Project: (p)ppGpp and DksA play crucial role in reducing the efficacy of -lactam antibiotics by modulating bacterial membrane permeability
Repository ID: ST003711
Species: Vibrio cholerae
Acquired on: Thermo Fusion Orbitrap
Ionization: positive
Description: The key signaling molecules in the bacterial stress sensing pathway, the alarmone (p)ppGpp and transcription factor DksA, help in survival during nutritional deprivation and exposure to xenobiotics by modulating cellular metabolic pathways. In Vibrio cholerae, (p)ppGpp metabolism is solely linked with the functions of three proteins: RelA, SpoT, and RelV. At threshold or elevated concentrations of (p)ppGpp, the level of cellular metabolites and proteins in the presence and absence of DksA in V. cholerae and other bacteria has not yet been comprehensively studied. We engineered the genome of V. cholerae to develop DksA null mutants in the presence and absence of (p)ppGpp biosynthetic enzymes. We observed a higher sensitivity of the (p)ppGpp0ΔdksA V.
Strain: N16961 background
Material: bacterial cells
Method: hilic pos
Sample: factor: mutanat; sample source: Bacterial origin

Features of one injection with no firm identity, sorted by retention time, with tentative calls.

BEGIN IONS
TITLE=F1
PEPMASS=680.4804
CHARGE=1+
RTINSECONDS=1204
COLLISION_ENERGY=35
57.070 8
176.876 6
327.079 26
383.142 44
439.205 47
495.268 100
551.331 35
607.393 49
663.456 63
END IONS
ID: Likely Tris(2,4-di-tert-butylphenyl)phosphate, CC(C)(C)c1ccc(OP(=O)(Oc2ccc(C(C)(C)C)cc2C(C)(C)C)Oc2ccc(C(C)(C)C)cc2C(C)(C)C)c(C(C)(C)C)c1 (C42H63O4P, [M+NH4]+). Class: Organic phosphoric acids and derivatives.
Peak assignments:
57.070 = C4H9+ from *C(C)(C)C
327.079 = C18H16O4P+
383.142 = C22H24O4P+
439.205 = C26H32O4P+
495.268 = C30H40O4P+ (loss of C12H27N)
551.331 = C34H48O4P+ (loss of C8H19N)
607.393 = C38H56O4P+ (loss of C4H11N)
663.456 = C42H64O4P+ (loss of NH3)
Structure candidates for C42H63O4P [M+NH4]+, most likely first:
0.83 Tris(2,4-di-tert-butylphenyl)phosphate, CC(C)(C)c1ccc(OP(=O)(Oc2ccc(C(C)(C)C)cc2C(C)(C)C)Oc2ccc(C(C)(C)C)cc2C(C)(C)C)c(C(C)(C)C)c1
0.17 something else

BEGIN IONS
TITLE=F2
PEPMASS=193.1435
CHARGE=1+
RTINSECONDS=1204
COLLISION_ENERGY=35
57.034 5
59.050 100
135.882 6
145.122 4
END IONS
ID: Ion C9H21O4+, likely [M+H]+ of C9H20O4; structure open.
Peak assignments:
57.034 = C3H5O+ (loss of C6H16O3)
59.050 = C3H7O+ (loss of C6H14O3)
Structure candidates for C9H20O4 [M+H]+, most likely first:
0.30 2-[2-(2-hydroxypropoxy)propoxy]propan-1-ol, CC(O)COC(C)COC(C)CO
0.03 CC(CO)OCCCOCCCO (in silico)
0.67 something else

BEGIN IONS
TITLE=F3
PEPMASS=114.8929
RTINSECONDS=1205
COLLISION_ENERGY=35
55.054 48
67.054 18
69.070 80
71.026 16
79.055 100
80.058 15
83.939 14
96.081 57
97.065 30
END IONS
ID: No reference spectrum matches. No formula scored well. The spectrum may be mixed.

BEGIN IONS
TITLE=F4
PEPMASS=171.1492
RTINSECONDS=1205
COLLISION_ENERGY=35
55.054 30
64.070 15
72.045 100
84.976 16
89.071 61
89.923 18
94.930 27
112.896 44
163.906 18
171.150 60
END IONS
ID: Ion C9H19N2O+, likely [M+H]+ of C9H18N2O; structure open. A better scan would help confirm this.
Peak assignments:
55.054 = C4H7+ (loss of C5H12N2O)
72.045 = C3H6NO+ (loss of C6H13N)
89.071 = C3H9N2O+ (loss of C6H10)
171.150 = C9H19N2O+ (precursor)
Structure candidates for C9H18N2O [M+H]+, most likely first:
0.35 3-Cyclohexyl-1,1-dimethylurea, CN(C)C(=O)NC1CCCCC1
0.65 something else

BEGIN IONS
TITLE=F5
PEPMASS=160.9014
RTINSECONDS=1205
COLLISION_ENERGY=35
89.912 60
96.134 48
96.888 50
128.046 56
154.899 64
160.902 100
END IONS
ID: Reads as inorganic or metal-containing ion.

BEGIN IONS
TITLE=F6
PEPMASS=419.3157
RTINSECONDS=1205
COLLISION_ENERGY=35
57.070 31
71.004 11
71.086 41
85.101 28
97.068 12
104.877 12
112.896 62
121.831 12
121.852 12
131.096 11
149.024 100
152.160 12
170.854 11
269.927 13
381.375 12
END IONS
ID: Tentatively Diisononyl phthalate, CC(C)CCCCCCOC(=O)c1ccccc1C(=O)OCCCCCCC(C)C or a related isomer (C26H42O4, [M+H]+). Class: Benzene and substituted derivatives. A better scan would help confirm this.
Peak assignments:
57.070 = C4H9+
71.086 = C5H11+
85.101 = C6H13+
149.024 = C8H5O3+
Structure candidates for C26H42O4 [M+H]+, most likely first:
0.54 Diisononyl phthalate, CC(C)CCCCCCOC(=O)c1ccccc1C(=O)OCCCCCCC(C)C
0.05 Bis(3,5,5-trimethylhexyl) phthalate, CC(CCOC(=O)c1ccccc1C(=O)OCCC(C)CC(C)(C)C)CC(C)(C)C
0.03 bis(2,4-dimethylheptyl) benzene-1,2-dicarboxylate, CCCC(C)CC(C)COC(=O)c1ccccc1C(=O)OCC(C)CC(C)CCC
0.38 something else

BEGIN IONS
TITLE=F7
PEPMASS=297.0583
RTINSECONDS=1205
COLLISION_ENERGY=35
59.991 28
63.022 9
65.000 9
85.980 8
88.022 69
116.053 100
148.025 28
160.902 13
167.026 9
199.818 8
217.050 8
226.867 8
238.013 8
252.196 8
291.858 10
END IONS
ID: Tentative composition C9H17N2O5S2+.
Peak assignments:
59.991 = CH2NS+
88.022 = C3H6NS+
116.053 = C5H10NS+ (loss of C4H7NO5S)

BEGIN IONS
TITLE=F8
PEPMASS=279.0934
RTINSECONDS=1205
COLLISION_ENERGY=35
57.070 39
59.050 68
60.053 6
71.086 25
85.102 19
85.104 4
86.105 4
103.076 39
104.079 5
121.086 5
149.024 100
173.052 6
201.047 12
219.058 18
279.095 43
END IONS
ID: Tentative composition C18H16OP+. The spectrum may be mixed.

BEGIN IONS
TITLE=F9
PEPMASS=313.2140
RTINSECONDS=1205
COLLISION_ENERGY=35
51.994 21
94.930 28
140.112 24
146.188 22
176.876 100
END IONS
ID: Composition C16H34KO3+; not identified further. This ion alone may not settle the call. Much of the strong signal is not assigned to this ion.

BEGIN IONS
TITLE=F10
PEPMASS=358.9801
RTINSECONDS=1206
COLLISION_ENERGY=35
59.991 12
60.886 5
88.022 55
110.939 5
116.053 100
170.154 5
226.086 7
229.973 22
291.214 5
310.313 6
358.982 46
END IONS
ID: Likely aluminium adduct ion: AlC15H8O7S+.

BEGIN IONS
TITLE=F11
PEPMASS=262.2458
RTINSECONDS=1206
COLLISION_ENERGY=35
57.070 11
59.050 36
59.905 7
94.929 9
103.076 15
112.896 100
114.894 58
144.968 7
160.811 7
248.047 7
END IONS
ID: Composition C15H33O3+; not identified further. What was isolated is the M+1 isotope of that ion.

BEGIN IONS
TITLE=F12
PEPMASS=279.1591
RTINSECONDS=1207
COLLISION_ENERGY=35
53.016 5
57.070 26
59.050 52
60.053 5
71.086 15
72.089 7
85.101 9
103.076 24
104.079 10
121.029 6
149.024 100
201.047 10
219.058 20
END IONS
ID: Ion C16H23O4+, likely [M+H]+ of C16H22O4; structure open. Class: Benzene and substituted derivatives. The spectrum may be mixed.
Peak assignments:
57.070 = C4H9+
59.050 = C3H7O+
71.086 = C5H11+
85.101 = C6H13+ (loss of C10H10O4)
103.076 = C5H11O2+ (loss of C11H12O2)
121.029 = C7H5O2+ (loss of C9H18O2)
149.024 = C8H5O3+ (loss of C8H18O)
Structure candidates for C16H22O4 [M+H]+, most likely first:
0.30 Dibutyl phthalate, CCCCOC(=O)c1ccccc1C(=O)OCCCC
0.09 Diisobutyl phthalate, CC(C)COC(=O)c1ccccc1C(=O)OCC(C)C
0.08 Octyl hydrogen phthalate, CCCCCCCCOC(=O)c1ccccc1C(=O)O
0.53 something else

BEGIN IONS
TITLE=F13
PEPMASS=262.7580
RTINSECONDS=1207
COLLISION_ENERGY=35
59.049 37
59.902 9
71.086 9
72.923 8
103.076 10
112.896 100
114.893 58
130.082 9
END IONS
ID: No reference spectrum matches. No formula scored well. The spectrum may be mixed.

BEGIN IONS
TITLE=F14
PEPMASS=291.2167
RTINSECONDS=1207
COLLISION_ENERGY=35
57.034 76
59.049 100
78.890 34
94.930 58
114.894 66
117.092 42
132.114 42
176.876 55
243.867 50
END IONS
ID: Tentative composition C15H31O5+. A better scan would help confirm this. Much of the strong signal is not assigned to this ion.

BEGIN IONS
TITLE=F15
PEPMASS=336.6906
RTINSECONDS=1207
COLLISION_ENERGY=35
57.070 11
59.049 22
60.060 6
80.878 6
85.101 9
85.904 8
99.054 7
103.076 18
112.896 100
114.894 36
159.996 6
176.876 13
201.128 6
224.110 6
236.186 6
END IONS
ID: Reads as inorganic or metal-containing ion.

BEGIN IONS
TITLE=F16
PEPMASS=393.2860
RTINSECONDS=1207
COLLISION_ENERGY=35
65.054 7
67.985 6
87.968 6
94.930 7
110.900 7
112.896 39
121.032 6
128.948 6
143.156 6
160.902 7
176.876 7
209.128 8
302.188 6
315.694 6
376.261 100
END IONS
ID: Tentative composition C21H37N4O3+. A better scan would help confirm this.
Peak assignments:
376.261 = C21H34N3O3+ (loss of NH3)
